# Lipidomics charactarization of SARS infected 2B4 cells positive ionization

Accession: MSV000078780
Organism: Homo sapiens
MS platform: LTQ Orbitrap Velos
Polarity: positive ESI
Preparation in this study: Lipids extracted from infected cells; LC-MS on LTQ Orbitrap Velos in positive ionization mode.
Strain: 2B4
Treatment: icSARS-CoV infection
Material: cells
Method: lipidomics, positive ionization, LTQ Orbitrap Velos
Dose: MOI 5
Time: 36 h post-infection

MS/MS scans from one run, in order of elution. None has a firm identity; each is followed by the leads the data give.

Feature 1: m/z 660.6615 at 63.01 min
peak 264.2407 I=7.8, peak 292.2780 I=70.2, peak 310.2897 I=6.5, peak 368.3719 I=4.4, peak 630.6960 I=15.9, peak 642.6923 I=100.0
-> Tentative composition C44H86NO2+. This scan alone may not settle the call. Some main peaks are unassigned, so the spectrum may be mixed.

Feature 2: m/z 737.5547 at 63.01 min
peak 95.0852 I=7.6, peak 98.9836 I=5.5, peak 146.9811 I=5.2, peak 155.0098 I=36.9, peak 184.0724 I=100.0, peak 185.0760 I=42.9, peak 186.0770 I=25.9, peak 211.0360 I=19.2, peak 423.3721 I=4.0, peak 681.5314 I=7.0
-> Probably SM 37:5;O2, C42H77N2O6P, as [M+H]+. (p = 0.75).
Annotated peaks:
  95.0852 C7H11+
  98.9836 H4O4P+
  155.0098 C3H8O5P+
  184.0724 C5H15NO4P+
  211.0360 C6H12O6P+
  681.5314 C39H74N2O5P+

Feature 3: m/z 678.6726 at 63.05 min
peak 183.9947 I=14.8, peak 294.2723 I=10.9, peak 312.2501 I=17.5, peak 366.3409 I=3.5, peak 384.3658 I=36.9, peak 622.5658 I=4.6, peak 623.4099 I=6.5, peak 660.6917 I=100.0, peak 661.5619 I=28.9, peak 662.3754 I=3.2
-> Composition C44H88NO3+; not identified further. This scan alone may not settle the call.

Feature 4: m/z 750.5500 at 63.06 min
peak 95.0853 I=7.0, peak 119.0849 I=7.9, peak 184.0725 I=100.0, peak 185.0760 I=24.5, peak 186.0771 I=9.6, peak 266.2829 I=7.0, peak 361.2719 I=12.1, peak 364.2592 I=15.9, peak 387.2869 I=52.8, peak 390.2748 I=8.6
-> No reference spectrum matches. Formula: undetermined. Small ions: 119.0849 C9H11+, 95.0853 C7H11+.

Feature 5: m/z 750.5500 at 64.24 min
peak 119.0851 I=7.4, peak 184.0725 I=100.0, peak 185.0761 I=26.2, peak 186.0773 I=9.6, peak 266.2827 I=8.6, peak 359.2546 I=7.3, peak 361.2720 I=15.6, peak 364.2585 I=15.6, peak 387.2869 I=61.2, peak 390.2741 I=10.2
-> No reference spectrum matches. Formula: undetermined. Small ions: 119.0851 C9H11+.

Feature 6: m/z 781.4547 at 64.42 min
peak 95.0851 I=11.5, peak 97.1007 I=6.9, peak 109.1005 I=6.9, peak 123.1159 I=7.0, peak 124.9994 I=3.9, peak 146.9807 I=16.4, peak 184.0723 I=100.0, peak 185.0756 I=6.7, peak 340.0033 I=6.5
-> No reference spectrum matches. Formula: undetermined. Small ions: 123.1159 C9H15+, 109.1005 C8H13+, 97.1007 C7H13+, 95.0851 C7H11+.

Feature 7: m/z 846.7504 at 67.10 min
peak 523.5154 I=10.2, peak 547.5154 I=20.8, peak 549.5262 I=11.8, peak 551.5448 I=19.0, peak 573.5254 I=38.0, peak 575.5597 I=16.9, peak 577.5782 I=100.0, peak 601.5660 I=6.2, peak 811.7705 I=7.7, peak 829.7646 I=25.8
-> Tentative composition C53H100NO6+.

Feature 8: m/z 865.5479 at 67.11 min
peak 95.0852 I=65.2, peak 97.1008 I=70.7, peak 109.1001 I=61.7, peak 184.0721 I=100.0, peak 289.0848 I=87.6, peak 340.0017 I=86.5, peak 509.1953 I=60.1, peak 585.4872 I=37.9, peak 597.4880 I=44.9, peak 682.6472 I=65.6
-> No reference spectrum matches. Formula: undetermined. Small ions: 109.1001 C8H13+, 97.1008 C7H13+, 95.0852 C7H11+.

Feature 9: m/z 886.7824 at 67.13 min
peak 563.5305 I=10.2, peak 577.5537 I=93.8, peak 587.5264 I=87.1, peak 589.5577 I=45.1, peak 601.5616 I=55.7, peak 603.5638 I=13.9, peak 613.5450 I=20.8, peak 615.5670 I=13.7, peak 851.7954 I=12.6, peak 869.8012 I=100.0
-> Composition C56H104NO6+; not identified further. Likely class: Glycerolipids. (p = 0.95).
Annotated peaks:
  577.5537 C38H73O3+
  587.5264 C38H69NO3+•
  615.5670 C41H75O3+

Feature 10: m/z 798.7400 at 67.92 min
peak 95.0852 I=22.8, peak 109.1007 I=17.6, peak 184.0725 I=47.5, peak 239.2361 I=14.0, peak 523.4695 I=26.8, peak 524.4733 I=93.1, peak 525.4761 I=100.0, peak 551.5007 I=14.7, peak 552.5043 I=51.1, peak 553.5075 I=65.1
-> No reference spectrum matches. Formula: undetermined. Small ions: 109.1007 C8H13+, 95.0852 C7H11+.

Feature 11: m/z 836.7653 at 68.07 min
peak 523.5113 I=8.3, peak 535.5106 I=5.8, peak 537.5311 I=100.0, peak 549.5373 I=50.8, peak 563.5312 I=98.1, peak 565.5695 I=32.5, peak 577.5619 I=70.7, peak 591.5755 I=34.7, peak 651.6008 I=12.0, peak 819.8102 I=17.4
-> Composition C52H102NO6+; not identified further. This scan alone may not settle the call.

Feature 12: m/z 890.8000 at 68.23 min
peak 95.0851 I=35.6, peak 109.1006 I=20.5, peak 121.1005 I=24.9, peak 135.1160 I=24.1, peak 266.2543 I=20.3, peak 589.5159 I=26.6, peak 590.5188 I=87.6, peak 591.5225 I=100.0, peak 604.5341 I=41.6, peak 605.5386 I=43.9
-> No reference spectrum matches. Formula: undetermined. Small ions: 135.1160 C10H15+, 121.1005 C9H13+, 109.1006 C8H13+, 95.0851 C7H11+.

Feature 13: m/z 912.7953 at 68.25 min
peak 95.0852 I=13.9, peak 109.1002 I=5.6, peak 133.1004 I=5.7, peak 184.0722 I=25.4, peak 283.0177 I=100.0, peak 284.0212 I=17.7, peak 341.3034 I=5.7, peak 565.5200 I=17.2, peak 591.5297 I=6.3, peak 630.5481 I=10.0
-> Tentative composition C58H106NO6+. This scan alone may not settle the call.

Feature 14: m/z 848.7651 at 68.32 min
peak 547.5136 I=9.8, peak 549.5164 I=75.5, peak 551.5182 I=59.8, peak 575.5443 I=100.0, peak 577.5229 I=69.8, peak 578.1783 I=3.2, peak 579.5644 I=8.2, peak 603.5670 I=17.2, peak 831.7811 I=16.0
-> Tentative composition C53H102NO6+.

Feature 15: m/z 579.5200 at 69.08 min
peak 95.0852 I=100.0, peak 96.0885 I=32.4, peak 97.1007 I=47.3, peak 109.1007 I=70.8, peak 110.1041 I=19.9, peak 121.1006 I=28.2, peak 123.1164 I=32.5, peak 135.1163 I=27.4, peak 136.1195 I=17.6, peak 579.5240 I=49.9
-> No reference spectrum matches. Formula: undetermined. Small ions: 135.1163 C10H15+, 123.1164 C9H15+, 121.1006 C9H13+, 109.1007 C8H13+, 97.1007 C7H13+, 95.0852 C7H11+.

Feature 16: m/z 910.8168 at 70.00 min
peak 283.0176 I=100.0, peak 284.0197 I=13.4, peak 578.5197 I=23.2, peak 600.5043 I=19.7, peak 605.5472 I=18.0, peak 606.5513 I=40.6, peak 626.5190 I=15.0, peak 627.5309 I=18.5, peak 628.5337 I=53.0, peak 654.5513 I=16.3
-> Tentative composition C59H108NO5+. This scan alone may not settle the call.

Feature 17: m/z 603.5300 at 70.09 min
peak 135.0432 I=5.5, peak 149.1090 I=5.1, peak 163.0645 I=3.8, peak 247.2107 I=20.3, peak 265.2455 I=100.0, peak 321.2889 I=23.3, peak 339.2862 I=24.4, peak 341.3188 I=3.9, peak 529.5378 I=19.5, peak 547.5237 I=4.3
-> Composition C39H71O4+; not identified further. This scan alone may not settle the call. Some main peaks are unassigned, so the spectrum may be mixed.

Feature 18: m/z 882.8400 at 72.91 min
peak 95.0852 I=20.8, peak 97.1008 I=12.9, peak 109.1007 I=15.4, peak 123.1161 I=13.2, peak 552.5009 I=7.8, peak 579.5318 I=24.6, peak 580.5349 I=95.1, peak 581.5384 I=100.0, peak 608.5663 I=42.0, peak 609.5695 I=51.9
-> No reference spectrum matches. Formula: undetermined. Small ions: 123.1161 C9H15+, 109.1007 C8H13+, 97.1008 C7H13+, 95.0852 C7H11+.

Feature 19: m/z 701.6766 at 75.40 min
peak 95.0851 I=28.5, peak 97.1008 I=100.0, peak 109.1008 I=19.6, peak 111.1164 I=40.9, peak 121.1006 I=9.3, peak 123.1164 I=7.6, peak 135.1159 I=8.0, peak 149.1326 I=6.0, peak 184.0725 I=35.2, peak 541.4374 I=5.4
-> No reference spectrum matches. Formula: undetermined. Small ions: 135.1159 C10H15+, 123.1164 C9H15+, 121.1006 C9H13+, 111.1164 C8H15+, 109.1008 C8H13+, 97.1008 C7H13+, 95.0851 C7H11+.

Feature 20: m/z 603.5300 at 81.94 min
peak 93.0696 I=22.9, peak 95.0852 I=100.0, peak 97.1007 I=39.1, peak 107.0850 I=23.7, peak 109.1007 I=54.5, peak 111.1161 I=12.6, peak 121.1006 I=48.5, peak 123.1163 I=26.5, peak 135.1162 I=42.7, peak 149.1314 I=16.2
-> C39H71O4+; most likely C39H72O5 as [M+H-H2O]+. No structure assigned. Likely class: Glycerolipids. (p = 0.88).
Annotated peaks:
  93.0696 C7H9+
  95.0852 C7H11+
  97.1007 C7H13+
  107.0850 C8H11+
  109.1007 C8H13+
  111.1161 C8H15+
  121.1006 C9H13+
  123.1163 C9H15+
  135.1162 C10H15+
  149.1314 C11H17+

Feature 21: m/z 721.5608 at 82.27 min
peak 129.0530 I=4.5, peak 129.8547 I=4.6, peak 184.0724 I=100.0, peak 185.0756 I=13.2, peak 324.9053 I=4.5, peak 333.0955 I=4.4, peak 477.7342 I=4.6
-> Probably SM 37:4;O2, C42H79N2O6P, as [M+H-H2O]+. (p = 0.74).
Annotated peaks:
  184.0724 C5H15NO4P+

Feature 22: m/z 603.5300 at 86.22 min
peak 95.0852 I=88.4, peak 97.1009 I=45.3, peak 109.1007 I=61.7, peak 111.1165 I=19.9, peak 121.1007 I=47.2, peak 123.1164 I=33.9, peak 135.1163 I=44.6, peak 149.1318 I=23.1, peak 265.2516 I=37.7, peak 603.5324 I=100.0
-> C39H71O4+; most likely C39H72O5 as [M+H-H2O]+. No structure assigned. Likely class: Glycerolipids. (p = 0.87).
Annotated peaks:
  95.0852 C7H11+
  97.1009 C7H13+
  109.1007 C8H13+
  111.1165 C8H15+
  121.1007 C9H13+
  123.1164 C9H15+
  135.1163 C10H15+
  149.1318 C11H17+
  265.2516 C18H33O+
  603.5324 C39H71O4+ (precursor)

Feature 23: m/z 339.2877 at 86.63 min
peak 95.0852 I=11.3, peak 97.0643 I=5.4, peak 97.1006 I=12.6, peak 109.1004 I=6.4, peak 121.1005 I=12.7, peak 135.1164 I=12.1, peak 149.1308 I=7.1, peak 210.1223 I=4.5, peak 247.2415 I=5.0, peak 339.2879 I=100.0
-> Composition C21H39O3+; not identified further. (p = 1.00).
Annotated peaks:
  95.0852 C7H11+
  97.0643 C6H9O+
  97.1006 C7H13+
  109.1004 C8H13+
  121.1005 C9H13+
  135.1164 C10H15+
  247.2415 C18H31+
  339.2879 C21H39O3+ (precursor)

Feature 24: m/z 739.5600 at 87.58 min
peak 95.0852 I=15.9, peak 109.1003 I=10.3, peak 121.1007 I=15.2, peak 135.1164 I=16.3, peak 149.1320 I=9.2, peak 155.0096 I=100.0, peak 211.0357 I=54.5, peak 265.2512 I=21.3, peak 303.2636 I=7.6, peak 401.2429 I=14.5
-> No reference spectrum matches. Formula: undetermined. Small ions: 149.1320 C11H17+, 135.1164 C10H15+, 121.1007 C9H13+, 109.1003 C8H13+, 95.0852 C7H11+.

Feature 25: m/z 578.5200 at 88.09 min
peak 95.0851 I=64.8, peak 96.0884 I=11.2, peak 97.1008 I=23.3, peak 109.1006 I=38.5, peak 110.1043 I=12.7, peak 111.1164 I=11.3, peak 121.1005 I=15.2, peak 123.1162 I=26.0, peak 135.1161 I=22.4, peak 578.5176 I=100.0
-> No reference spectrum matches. Formula: undetermined. Small ions: 135.1161 C10H15+, 123.1162 C9H15+, 121.1005 C9H13+, 111.1164 C8H15+, 109.1006 C8H13+, 97.1008 C7H13+, 95.0851 C7H11+.

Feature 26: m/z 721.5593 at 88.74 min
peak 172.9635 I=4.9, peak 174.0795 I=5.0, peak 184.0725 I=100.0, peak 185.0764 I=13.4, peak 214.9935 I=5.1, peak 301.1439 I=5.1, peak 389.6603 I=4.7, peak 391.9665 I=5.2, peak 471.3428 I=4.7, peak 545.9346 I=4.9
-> Tentatively the lipid SM 37:4;O2 (C42H79N2O6P, [M+H-H2O]+). (p = 0.51).
Annotated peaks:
  184.0725 C5H15NO4P+
